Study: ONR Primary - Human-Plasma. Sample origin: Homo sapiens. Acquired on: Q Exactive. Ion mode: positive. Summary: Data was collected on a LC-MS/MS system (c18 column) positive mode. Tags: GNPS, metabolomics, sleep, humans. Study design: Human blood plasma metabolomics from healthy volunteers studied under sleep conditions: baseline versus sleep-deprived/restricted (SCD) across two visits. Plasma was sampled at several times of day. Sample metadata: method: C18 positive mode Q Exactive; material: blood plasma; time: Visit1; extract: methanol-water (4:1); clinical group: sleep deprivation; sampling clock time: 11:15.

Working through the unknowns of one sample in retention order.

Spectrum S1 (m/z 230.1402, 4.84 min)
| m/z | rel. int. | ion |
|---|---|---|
| 59.9209 | 4 |  |
| 101.9241 | 4 |  |
| 124.0869 | 6 | C6H10N3+ |
| 148.0872 | 11 | C8H10N3+ loss of C4H6N2 |
| 230.1400 | 100 | C12H16N5+ precursor |
Call: Best ion formula, uncertain: C12H16N5+.

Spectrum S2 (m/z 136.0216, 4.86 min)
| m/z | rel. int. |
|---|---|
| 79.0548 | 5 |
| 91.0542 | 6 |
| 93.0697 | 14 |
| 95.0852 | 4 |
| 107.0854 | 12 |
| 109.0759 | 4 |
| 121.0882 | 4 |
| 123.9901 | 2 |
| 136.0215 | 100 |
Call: Best ion formula, uncertain: C7H6NS+. A better scan would help confirm this.

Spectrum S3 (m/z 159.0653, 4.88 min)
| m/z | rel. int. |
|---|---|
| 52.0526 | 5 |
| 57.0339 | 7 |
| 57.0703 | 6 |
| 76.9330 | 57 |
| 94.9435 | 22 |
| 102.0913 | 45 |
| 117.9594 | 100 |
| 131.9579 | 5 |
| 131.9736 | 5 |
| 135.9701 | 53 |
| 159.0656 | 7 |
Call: Likely inorganic or metal-containing ion. A better scan would help confirm this.

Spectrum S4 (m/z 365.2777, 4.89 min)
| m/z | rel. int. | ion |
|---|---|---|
| 69.0449 | 18 | C3H5N2+ |
| 82.9451 | 3 |  |
| 126.0525 | 57 | C4H9NNaO2+ |
| 240.2314 | 30 | C15H30NO+ |
| 262.2139 | 45 | C15H29NNaO+ |
| 263.2187 | 2 |  |
| 283.1201 | 9 |  |
| 301.1322 | 21 |  |
| 302.1382 | 2 |  |
| 304.7405 | 2 |  |
| 307.2713 | 52 | C17H36N2NaO+ loss of C2H2O2 |
| 308.2777 | 5 |  |
| 319.1422 | 29 |  |
| 365.2772 | 100 | C19H38N2NaO3+ precursor |
Call: Likely Lauramidopropyl betaine, CCCCCCCCCCCC(=O)NCCC[N+](C)(C)CC(=O)[O-] or a close isomer (C19H38N2O3, [M+Na]+).
Chance of each structure for C19H38N2O3 [M+Na]+: Lauramidopropyl betaine, CCCCCCCCCCCC(=O)NCCC[N+](C)(C)CC(=O)[O-] 0.90 | none of these 0.10

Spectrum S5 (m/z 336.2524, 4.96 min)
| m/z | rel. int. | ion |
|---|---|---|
| 80.9483 | 5 |  |
| 95.8955 | 4 |  |
| 105.0701 | 23 | C8H9+ |
| 151.9485 | 5 |  |
| 304.2272 | 18 | C19H30NO2+ loss of CH4O |
| 336.2519 | 100 | C20H34NO3+ precursor |
Call: Best ion formula, uncertain: C20H34NO3+. A better scan would help confirm this.

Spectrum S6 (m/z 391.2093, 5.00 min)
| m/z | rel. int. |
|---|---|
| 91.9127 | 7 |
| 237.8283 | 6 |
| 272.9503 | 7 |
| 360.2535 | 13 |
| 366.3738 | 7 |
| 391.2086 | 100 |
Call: Best ion formula, uncertain: C20H32NaO6+.

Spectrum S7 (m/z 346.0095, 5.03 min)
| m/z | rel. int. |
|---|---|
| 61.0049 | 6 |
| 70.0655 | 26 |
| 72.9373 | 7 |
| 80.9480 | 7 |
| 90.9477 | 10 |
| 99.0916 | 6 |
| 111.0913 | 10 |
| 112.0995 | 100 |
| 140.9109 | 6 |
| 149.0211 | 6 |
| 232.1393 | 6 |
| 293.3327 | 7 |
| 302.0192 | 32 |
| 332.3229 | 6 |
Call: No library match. No formula scored well. Precursor loses CO2 to 302.0192. By mass alone: 111.0913 C6H11N2+, 99.0916 C5H11N2+, 70.0655 C4H8N+.

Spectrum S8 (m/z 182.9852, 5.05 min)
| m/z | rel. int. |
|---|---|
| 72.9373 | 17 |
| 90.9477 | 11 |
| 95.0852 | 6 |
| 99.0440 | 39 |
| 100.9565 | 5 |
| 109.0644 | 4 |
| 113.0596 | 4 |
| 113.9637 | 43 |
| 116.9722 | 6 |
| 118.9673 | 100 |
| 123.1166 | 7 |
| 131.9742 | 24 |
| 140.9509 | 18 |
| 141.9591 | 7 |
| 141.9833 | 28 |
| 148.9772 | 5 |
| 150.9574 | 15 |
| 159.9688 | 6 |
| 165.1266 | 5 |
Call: Likely inorganic or metal-containing ion.

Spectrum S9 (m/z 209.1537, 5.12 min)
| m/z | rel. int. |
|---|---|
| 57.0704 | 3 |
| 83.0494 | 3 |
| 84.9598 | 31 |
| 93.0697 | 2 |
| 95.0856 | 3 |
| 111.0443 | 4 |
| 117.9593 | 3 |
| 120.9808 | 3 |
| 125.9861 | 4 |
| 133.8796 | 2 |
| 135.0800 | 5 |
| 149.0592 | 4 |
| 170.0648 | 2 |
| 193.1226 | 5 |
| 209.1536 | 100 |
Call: Ion C13H21O2+, likely [M+H]+ of C13H20O2; structure open.

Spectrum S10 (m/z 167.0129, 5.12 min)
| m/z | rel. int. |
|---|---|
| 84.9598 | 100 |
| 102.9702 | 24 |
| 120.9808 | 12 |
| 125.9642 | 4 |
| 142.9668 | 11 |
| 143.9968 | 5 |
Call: Likely inorganic or metal-containing ion.

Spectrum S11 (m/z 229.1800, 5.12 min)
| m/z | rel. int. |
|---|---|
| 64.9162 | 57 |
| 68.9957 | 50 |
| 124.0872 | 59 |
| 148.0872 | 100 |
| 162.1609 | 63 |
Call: Best ion formula, uncertain: C13H25O3+. A better scan would help confirm this.

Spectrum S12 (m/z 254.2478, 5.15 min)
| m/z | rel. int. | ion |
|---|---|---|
| 57.0703 | 6 | C4H9+ |
| 100.0757 | 25 | C5H10NO+ |
| 118.0944 | 5 |  |
| 254.2477 | 100 | C16H32NO+ precursor |
Call: Ion C16H32NO+, likely [M+H]+ of C16H31NO; structure open.

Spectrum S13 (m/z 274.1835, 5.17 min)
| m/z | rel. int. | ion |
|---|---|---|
| 55.0548 | 12 | C4H7+ |
| 56.9421 | 8 |  |
| 57.0704 | 12 | C4H9+ |
| 67.0547 | 22 | C5H7+ |
| 69.0703 | 36 | C5H9+ |
| 70.0658 | 8 | C4H8N+ |
| 76.0219 | 12 | C2H6NS+ |
| 81.0705 | 16 | C6H9+ |
| 83.0859 | 13 | C6H11+ |
| 86.9897 | 11 | C3H3OS+ |
| 87.0268 | 33 | C4H7S+ |
| 88.0398 | 9 | C3H6NO2+ |
| 88.0762 | 10 | C4H10NO+ |
| 91.9136 | 12 |  |
| 95.0854 | 62 | C7H11+ |
| 97.1013 | 14 | C7H13+ |
| 101.0421 | 10 | C5H9S+ |
| 106.0868 | 16 | C4H12NO2+ |
| 170.1902 | 100 | C11H24N+ |
| 214.2411 | 9 |  |
| 228.1785 | 43 | C13H26NS+ loss of CH2O2 |
| 256.2645 | 13 |  |
| 257.1581 | 68 |  |
| 274.1820 | 97 | C14H28NO2S+ precursor |
Call: Tentatively 2-decyl-1,3-thiazolidine-4-carboxylic acid, CCCCCCCCCCC1NC(C(=O)O)CS1 or a related isomer (C14H27NO2S, [M+H]+).
Chance of each structure for C14H27NO2S [M+H]+: 2-decyl-1,3-thiazolidine-4-carboxylic acid, CCCCCCCCCCC1NC(C(=O)O)CS1 0.55 | CCCCCCCCC=CCNC(CS)C(=O)O 0.13 | none of these 0.32

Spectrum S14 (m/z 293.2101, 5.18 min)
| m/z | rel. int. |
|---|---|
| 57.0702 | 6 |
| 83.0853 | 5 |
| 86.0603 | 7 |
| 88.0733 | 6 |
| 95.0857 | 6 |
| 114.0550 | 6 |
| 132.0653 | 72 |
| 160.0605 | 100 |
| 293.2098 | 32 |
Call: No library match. No formula scored well. By mass alone: 95.0857 C7H11+, 86.0603 C4H8NO+, 83.0853 C6H11+, 57.0702 C4H9+.

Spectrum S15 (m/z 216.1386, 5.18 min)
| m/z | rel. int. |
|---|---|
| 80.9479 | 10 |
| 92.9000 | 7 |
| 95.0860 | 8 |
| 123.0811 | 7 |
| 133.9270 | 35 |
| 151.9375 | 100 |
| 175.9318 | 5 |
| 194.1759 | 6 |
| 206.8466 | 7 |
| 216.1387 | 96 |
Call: Likely inorganic or metal-containing ion.
